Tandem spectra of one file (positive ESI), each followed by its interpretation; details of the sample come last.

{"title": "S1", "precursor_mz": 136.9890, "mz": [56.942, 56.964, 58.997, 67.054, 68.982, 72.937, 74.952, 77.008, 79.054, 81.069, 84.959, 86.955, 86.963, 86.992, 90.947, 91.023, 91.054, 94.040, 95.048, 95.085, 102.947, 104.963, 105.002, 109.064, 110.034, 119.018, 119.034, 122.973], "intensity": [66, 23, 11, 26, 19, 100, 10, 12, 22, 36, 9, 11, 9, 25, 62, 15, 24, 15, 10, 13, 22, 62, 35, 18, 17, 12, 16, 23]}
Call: Probably not a sample metabolite as such: iron adduct ion, FeC2H9O3+. Observed at 6.0 min.

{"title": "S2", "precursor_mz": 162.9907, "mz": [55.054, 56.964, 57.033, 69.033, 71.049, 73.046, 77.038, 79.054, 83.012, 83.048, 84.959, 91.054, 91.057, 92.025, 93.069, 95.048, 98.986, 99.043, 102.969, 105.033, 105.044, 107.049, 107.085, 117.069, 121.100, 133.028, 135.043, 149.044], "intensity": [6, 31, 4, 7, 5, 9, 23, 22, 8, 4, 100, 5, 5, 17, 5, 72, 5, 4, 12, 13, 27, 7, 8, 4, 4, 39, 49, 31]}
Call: Probably not a sample metabolite as such: calcium adduct ion, CaC3H7O5+. Observed at 6.0 min.

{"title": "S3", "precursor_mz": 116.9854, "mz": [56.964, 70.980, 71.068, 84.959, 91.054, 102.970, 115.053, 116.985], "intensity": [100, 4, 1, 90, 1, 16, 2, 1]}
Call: Reads as inorganic or metal-containing ion. Observed at 6.0 min.

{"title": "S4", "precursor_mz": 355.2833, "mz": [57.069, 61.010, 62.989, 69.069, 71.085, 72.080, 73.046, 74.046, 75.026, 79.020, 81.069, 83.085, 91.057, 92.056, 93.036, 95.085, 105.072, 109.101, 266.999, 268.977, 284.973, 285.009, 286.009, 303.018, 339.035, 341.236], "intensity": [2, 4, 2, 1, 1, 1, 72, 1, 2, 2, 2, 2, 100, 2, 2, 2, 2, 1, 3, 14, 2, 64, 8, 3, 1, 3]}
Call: Reads as siloxane background ion. Observed at 6.0 min.

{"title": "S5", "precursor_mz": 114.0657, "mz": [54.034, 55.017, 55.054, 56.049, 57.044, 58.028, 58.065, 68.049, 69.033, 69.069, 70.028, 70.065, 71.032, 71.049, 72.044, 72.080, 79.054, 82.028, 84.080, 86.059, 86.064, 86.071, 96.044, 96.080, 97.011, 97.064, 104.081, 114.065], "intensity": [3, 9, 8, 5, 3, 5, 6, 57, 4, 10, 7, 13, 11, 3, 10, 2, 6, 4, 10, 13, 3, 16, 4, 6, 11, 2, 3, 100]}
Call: Ion C4H8N3O+, likely [M+H]+ of C4H7N3O; structure open. Observed at 6.1 min.

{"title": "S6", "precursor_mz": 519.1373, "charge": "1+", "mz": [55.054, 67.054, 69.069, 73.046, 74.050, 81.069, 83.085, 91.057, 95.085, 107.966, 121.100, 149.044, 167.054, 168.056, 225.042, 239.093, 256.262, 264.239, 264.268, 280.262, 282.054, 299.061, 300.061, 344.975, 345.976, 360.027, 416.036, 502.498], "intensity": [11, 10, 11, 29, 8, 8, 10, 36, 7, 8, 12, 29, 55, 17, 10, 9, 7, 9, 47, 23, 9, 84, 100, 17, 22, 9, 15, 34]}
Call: Reads as siloxane background ion. A better scan would help confirm this. Observed at 6.1 min.

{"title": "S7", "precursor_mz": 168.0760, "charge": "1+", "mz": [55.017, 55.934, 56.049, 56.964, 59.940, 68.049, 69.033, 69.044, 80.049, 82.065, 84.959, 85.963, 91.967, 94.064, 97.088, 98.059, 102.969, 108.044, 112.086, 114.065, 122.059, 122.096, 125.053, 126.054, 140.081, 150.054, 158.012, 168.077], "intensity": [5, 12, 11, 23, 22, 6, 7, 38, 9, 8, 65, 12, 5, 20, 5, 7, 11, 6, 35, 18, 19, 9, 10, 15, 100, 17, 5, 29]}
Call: Tentative composition C7H10N3O2+. Observed at 6.1 min.
Annotated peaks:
- m/z 168.077 precursor
- m/z 140.081 C6H10N3O+ loss of CO
- m/z 126.054 C6H8NO2+ loss of CH2N2
- m/z 114.065 C4H8N3O+ loss of C3H2O
- m/z 112.086 C5H10N3+ loss of C2O2
- m/z 108.044 C6H6NO+ loss of CH4N2O
- m/z 98.059 C5H8NO+ loss of C2H2N2O
- m/z 94.064 C6H8N+ loss of CH2N2O2
- m/z 82.065 C5H8N+ loss of C2H2N2O2
- m/z 80.049 C5H6N+ loss of C2H4N2O2
- m/z 69.044 C3H5N2+ loss of C4H5NO2
- m/z 69.033 C4H5O+ loss of C3H5N3O
- m/z 68.049 C4H6N+
- m/z 56.049 C3H6N+
- m/z 55.017 C3H3O+

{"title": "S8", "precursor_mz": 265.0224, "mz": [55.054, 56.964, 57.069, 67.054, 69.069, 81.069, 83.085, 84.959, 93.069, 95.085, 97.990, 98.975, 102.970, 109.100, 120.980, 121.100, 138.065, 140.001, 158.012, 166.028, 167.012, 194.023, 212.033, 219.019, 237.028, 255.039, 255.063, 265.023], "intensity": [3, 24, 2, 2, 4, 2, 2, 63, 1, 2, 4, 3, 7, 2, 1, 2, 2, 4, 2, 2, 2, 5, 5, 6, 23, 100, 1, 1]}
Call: Probably not a sample metabolite as such: calcium adduct ion, CaC7H13O8+. A better scan would help confirm this. Observed at 6.1 min.

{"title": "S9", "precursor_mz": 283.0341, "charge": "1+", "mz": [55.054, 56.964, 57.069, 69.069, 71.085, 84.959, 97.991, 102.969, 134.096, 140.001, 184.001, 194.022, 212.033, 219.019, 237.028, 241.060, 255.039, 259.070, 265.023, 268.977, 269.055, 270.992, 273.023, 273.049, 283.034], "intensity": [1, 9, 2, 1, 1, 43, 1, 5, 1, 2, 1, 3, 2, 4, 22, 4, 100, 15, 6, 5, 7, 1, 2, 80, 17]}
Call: Probably not a sample metabolite as such: calcium adduct ion, CaC8H11N4O5+. Observed at 6.1 min.

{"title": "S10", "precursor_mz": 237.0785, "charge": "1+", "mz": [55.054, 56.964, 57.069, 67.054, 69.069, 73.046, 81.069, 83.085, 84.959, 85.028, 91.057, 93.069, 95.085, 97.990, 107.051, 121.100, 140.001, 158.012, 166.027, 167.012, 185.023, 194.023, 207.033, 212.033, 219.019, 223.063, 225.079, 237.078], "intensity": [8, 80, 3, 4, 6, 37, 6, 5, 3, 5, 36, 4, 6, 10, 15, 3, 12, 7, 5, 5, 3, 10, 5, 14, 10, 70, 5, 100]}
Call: Reads as siloxane background ion. A better scan would help confirm this. Observed at 6.1 min.

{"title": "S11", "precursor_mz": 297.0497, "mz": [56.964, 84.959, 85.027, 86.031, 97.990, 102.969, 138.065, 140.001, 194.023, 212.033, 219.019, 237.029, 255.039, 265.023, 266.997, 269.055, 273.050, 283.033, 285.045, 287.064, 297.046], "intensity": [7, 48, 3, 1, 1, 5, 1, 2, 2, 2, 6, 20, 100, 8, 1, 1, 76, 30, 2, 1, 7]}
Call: Mass differences fit C2H2O to 255.039, C2H4O2 to 237.029. Observed at 6.1 min.

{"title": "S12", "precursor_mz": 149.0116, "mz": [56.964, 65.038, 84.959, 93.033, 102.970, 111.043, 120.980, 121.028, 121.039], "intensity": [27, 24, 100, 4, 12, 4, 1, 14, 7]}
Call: Probably not a sample metabolite as such: iron adduct ion, FeCH9N4O+. A better scan would help confirm this. Observed at 6.1 min.

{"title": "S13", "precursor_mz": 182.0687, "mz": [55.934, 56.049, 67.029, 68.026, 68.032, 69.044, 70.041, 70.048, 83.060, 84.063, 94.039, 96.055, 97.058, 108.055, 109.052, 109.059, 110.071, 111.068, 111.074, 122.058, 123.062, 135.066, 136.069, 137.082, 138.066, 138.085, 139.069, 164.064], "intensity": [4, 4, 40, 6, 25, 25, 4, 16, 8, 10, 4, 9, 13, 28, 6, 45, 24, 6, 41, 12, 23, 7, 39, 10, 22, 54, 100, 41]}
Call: Fragments with one fitting formula: 138.066 C6H8N3O+, 110.071 C5H8N3+, 108.055 C5H6N3+, 96.055 C4H6N3+, 83.060 C4H7N2+, 69.044 C3H5N2+, 67.029 C3H3N2+. Often a marker: 110.071 (histidine immonium); isomers are possible. Observed at 6.1 min.

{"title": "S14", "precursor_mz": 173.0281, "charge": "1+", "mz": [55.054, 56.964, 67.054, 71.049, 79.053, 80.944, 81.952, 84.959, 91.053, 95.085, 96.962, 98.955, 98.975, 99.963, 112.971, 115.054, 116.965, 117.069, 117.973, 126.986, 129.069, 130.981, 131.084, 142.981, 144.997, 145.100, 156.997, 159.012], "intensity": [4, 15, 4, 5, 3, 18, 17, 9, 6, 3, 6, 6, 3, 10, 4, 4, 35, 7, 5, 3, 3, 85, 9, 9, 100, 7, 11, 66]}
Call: Reads as inorganic or metal-containing ion. A better scan would help confirm this. Observed at 6.1 min.

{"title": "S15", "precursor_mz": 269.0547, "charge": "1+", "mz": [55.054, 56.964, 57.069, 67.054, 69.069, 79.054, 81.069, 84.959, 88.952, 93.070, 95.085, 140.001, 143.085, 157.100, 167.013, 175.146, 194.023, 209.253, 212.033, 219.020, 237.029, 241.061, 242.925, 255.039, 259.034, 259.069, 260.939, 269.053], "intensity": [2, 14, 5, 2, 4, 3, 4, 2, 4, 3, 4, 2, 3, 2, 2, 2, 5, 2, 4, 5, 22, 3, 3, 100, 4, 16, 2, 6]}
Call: Mass differences fit CH4O to 237.029. Tentative formulas, best first: C14H9N2O4+ (score 0.52, explains 50%). Top candidate: [M+H]+ of C14H8N2O4. Observed at 6.1 min.

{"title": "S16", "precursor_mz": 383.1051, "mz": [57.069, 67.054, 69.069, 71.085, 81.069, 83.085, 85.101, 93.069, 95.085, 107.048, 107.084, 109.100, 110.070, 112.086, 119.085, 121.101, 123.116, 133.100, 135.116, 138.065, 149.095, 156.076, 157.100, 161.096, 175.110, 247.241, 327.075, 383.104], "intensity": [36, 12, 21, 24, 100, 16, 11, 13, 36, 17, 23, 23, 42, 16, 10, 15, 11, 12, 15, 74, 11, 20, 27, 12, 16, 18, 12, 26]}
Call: Fragments with one fitting formula: 157.100 C12H13+, 156.076 C6H10N3O2+, 149.095 C10H13O+, 138.065 C6H8N3O+, 135.116 C10H15+, 133.100 C10H13+, 123.116 C9H15+, 121.101 C9H13+, 119.085 C9H11+, 112.086 C5H10N3+, 110.070 C5H8N3+, 109.100 C8H13+, 107.084 C8H11+, 107.048 C7H7O+, 95.085 C7H11+, 93.069 C7H9+, 85.101 C6H13+, 83.085 C6H11+, 81.069 C6H9+, 71.085 C5H11+, 69.069 C5H9+, 67.054 C5H7+, 57.069 C4H9+. Often a marker: 110.070 (histidine immonium); isomers are possible. Observed at 6.1 min.

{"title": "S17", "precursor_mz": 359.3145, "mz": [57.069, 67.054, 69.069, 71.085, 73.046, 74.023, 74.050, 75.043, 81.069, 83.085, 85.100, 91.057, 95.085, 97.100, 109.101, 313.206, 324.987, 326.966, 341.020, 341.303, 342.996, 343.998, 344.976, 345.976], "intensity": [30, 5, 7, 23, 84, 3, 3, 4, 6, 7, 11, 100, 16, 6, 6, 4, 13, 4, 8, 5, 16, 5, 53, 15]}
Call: The ion is C21H43O4+. Much of the strong signal is not assigned to this ion. Observed at 6.1 min.

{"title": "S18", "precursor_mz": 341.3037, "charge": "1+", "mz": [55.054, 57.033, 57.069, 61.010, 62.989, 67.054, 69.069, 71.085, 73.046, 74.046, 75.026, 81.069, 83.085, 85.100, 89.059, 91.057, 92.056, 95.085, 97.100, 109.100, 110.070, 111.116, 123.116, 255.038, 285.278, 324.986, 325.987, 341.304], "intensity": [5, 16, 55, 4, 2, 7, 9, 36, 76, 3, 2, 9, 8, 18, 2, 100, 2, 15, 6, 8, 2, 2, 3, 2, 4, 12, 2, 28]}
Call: The ion is C21H41O3+. Much of the strong signal is not assigned to this ion. Observed at 6.1 min.

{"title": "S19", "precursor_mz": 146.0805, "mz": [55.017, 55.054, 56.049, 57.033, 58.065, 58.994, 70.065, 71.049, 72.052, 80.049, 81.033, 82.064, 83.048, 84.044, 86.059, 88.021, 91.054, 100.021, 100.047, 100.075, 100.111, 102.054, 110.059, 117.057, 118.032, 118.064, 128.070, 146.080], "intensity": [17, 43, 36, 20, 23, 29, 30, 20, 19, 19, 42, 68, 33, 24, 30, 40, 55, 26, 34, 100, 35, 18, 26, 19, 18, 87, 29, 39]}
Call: Tentative composition C6H12NO3+. Observed at 6.1 min.
Annotated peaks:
- m/z 146.080 precursor
- m/z 128.070 C6H10NO2+ loss of H2O
- m/z 110.059 C6H8NO+ loss of 2 H2O
- m/z 102.054 C4H8NO2+ loss of C2H4O
- m/z 100.075 C5H10NO+ loss of CH2O2
- m/z 86.059 C4H8NO+ loss of C2H4O2
- m/z 84.044 C4H6NO+ loss of C2H6O2
- m/z 83.048 C5H7O+ loss of CH5NO2
- m/z 82.064 C5H8N+ loss of CH2O2 + H2O
- m/z 81.033 C5H5O+ loss of CH7NO2
- m/z 80.049 C5H6N+ loss of CH6O3
- m/z 71.049 C4H7O+ loss of C2H5NO2
- m/z 70.065 C4H8N+ loss of C2H4O3
- m/z 58.065 C3H8N+ loss of C3H4O3
- m/z 57.033 C3H5O+ loss of C3H7NO2
- m/z 56.049 C3H6N+ loss of C3H6O3
- m/z 55.054 C4H7+ loss of C2H5NO3
- m/z 55.017 C3H3O+ loss of C3H9NO2

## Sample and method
Species: Homo sapiens
MS platform: Orbitrap Fusion Lumos
This injection: material: plasma (NIST SRM 1950); method: C18 HSS T3, positive mode; extract: cold ethanol protein precipitation
Study: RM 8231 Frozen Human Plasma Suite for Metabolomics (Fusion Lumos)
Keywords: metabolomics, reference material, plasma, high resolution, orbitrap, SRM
